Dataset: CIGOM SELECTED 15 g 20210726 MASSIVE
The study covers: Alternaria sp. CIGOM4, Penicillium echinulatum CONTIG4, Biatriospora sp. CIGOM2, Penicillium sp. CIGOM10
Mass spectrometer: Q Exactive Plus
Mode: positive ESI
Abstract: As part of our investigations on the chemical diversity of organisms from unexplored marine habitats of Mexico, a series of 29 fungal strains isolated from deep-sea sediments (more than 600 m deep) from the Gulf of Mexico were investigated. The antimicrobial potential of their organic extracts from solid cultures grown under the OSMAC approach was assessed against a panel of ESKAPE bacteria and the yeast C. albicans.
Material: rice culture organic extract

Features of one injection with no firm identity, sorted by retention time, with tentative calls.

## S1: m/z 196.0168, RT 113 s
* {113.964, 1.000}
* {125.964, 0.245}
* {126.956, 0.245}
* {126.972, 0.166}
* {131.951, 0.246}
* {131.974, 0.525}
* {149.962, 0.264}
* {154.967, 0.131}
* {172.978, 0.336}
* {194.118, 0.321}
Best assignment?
Reads as inorganic or metal-containing ion.

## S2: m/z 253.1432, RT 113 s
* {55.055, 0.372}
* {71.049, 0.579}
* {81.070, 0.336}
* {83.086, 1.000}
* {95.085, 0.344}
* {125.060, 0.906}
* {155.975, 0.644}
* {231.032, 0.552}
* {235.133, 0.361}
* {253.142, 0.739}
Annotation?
Precursor loses H2O to 235.133. Fragments with one fitting formula: 125.060 C7H9O2+, 95.085 C7H11+, 83.086 C6H11+, 81.070 C6H9+, 71.049 C4H7O+, 55.055 C4H7+.

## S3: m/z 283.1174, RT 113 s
* {71.049, 0.766} (C4H7O+)
* {135.044, 0.362} (C8H7O2+)
* {149.060, 1.000} (C9H9O2+)
* {193.086, 0.302} (C11H13O3+)
* {219.102, 0.432} (C13H15O3+)
* {223.096, 0.917} (C12H15O4+)
* {231.899, 0.672}
* {236.878, 0.434}
* {237.112, 0.580} (C13H17O4+)
* {259.894, 0.387}
Annotation?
Likely formula C14H18O6 ([M+H]+, ion C14H19O6+).

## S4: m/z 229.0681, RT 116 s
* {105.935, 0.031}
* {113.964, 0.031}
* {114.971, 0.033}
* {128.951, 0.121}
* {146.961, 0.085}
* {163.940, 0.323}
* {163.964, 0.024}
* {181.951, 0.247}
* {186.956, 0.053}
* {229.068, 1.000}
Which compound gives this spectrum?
Tentative composition C8H14NaO6+. Another ion of the same compound would help confirm this.

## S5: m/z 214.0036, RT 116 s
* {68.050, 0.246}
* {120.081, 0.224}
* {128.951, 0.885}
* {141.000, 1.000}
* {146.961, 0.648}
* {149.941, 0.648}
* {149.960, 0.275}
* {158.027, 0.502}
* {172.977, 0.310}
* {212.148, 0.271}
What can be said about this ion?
No annotation.

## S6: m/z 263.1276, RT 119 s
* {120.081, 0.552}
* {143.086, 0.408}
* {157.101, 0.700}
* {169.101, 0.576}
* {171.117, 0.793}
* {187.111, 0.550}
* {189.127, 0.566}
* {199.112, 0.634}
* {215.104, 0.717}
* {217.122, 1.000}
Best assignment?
Precursor loses CH2O2 to 217.122, CH2O2 + H2O to 199.112, C2H2O3 to 189.127. Fragments with one fitting formula: 171.117 C13H15+, 169.101 C13H13+, 157.101 C12H13+, 143.086 C11H11+, 120.081 C8H10N+. Commonly read as 120.081 (phenylalanine immonium), though other structures fit.

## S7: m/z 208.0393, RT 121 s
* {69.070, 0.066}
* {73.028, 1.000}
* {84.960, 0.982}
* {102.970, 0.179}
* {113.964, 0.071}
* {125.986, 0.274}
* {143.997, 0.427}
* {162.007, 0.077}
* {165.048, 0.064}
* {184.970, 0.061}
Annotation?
Fragments with one fitting formula: 73.028 C3H5O2+.

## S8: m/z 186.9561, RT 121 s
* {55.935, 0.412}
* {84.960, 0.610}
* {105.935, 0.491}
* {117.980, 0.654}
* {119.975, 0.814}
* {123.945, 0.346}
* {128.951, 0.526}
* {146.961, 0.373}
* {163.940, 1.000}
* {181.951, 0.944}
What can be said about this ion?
Reads as inorganic or metal-containing ion.
